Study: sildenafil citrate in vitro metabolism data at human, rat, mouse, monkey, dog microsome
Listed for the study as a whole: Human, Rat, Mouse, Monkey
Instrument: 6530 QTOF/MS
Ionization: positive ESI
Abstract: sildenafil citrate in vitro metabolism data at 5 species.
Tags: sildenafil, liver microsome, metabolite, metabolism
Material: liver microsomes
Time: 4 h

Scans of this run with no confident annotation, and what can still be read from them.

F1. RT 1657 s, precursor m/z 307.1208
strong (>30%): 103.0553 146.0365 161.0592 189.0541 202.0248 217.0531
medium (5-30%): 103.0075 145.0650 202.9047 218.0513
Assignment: By mass alone: 145.0650 C10H9O+. No confident formula. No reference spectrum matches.

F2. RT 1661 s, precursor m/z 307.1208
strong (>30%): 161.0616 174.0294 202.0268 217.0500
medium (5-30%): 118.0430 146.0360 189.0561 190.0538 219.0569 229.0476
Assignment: Precursor loses C6H10O4 to 161.0616. No confident formula. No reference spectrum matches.

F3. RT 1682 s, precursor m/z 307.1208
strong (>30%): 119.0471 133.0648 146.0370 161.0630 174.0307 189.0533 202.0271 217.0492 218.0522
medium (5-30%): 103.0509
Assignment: Precursor loses C6H10O4 to 161.0630. By mass alone: 103.0509 C3H7N2O2+. No confident formula. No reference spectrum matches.

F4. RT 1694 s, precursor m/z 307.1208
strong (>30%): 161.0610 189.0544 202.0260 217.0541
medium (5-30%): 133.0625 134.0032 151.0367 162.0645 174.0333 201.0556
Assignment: Precursor loses C6H10O4 to 161.0610. No confident formula. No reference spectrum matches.

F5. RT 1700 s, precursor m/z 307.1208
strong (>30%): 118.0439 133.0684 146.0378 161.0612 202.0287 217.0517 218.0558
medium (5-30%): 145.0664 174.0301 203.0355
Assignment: Precursor loses C6H10O4 to 161.0612, C6H10O5 to 145.0664. No confident formula. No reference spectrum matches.

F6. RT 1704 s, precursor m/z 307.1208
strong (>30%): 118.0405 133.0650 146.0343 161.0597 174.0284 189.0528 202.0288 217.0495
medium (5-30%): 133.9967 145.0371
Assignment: By mass alone: 133.0650 C9H9O+, 118.0405 C6H4N3+. No confident formula. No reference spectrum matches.

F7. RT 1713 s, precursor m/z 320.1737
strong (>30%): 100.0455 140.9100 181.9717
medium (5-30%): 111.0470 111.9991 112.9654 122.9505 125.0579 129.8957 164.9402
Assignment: No confident formula. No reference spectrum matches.

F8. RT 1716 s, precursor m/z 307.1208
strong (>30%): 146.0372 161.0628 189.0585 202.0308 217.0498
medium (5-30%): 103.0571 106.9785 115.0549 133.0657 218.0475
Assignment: Precursor loses C6H10O4 to 161.0628. By mass alone: 115.0549 C9H7+. No confident formula. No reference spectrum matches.

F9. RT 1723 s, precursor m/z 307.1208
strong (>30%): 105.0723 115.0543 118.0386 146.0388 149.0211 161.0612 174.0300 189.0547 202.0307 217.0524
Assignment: Precursor loses C6H10O4 to 161.0612. By mass alone: 115.0543 C9H7+. No confident formula. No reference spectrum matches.

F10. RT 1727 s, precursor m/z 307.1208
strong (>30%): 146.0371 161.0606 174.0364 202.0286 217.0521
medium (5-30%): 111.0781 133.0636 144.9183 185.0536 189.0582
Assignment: No confident formula. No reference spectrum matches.

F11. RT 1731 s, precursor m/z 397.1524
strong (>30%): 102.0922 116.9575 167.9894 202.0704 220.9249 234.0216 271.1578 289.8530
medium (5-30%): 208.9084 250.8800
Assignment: By mass alone: 102.0922 C5H12NO+. No confident formula. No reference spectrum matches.

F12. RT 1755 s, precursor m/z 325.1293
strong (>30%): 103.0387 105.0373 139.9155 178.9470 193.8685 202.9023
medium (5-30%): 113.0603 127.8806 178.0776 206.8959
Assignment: By mass alone: 113.0603 C6H9O2+. No confident formula. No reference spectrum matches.

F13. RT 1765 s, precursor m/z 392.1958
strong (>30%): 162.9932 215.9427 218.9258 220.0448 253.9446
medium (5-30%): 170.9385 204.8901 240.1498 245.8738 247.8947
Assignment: No confident formula. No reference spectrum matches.

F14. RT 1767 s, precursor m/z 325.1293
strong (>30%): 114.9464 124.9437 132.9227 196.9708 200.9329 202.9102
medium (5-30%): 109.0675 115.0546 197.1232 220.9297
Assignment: By mass alone: 115.0546 C9H7+. No confident formula. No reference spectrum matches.

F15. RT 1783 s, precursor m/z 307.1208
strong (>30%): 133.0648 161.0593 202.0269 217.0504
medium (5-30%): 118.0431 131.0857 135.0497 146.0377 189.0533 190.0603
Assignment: By mass alone: 131.0857 C10H11+. No confident formula. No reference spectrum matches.

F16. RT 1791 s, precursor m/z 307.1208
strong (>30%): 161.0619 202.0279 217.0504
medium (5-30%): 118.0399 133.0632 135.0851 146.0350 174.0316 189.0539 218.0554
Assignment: Precursor loses C6H10O4 to 161.0619. By mass alone: 146.0350 C7H4N3O+. No confident formula. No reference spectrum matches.

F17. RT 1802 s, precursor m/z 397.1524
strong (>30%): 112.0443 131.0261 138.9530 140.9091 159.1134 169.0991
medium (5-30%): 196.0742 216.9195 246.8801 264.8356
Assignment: By mass alone: 159.1134 C7H15N2O2+. No confident formula. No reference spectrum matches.

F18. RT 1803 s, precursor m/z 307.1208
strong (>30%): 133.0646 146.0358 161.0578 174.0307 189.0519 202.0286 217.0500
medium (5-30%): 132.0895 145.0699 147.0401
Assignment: No confident formula. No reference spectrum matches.

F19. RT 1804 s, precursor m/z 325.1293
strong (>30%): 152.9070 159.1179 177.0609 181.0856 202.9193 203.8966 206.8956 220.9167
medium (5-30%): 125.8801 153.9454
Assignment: By mass alone: 159.1179 C12H15+. No confident formula. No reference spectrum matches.

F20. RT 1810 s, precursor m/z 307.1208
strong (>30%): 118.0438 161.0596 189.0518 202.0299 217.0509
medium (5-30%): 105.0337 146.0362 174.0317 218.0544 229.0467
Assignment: By mass alone: 105.0337 C7H5O+. Possible markers: 105.0337 (benzoyl). No confident formula. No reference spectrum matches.

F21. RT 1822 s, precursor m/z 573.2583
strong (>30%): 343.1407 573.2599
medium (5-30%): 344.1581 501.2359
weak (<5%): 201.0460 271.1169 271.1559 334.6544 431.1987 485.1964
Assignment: Candidate ion formulas, none certain: C28H37N4O9+ (66% of fragment height). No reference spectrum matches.

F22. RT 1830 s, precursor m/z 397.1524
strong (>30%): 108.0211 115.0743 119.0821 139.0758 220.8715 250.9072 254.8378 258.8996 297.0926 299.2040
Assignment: By mass alone: 139.0758 C8H11O2+, 119.0821 C4H11N2O2+. No confident formula. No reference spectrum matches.

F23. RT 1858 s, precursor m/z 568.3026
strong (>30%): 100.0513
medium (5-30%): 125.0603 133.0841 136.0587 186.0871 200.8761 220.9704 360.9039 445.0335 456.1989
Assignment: By mass alone: 125.0603 C7H9O2+, 100.0513 C3H6N3O+. No confident formula. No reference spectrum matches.

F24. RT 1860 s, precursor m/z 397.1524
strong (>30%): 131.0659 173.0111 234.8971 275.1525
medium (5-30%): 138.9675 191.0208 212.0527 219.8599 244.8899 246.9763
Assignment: No confident formula. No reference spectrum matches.

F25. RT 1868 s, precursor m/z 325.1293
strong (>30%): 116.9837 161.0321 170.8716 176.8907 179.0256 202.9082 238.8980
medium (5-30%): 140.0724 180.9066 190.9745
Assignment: No confident formula. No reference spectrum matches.

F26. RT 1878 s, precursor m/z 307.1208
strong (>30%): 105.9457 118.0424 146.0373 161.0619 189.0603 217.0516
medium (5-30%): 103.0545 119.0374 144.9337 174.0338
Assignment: Precursor loses C6H10O4 to 161.0619. By mass alone: 103.0545 C8H7+. No confident formula. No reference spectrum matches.

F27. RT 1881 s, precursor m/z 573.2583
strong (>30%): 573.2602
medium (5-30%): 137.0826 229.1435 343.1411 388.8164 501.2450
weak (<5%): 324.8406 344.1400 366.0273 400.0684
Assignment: By mass alone: 137.0826 C6H9N4+. No confident formula. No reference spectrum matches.

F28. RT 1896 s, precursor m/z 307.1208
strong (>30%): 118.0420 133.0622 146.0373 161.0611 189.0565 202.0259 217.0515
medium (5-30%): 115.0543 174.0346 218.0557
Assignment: Precursor loses C6H10O4 to 161.0611. By mass alone: 115.0543 C9H7+. No confident formula. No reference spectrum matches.

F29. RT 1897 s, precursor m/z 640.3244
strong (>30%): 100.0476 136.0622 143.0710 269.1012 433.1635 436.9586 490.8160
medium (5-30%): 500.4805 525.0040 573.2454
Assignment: By mass alone: 143.0710 C7H11O3+, 136.0622 C5H6N5+. Possible markers: 136.0622 (protonated adenine). No confident formula. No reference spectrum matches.

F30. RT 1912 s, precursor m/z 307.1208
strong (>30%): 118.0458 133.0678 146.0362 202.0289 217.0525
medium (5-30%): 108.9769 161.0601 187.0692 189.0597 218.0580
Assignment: No confident formula. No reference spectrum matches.

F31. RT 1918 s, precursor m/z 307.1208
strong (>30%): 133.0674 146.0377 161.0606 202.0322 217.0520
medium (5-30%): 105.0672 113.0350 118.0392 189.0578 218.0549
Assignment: By mass alone: 113.0350 C4H5N2O2+. No confident formula. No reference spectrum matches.

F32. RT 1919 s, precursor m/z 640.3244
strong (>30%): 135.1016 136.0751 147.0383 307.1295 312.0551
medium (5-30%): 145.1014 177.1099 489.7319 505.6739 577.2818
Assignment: By mass alone: 145.1014 C11H13+. No confident formula. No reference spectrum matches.

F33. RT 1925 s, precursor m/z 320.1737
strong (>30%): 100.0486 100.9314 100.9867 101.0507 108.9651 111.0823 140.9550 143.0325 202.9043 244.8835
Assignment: No confident formula. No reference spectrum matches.

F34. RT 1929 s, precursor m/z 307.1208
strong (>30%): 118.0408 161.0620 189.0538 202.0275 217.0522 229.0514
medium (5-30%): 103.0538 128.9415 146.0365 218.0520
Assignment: Precursor loses C6H10O4 to 161.0620. By mass alone: 118.0408 C6H4N3+. Candidate ion formulas, none certain: C17H15N4O2+ (42% of fragment height). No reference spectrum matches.
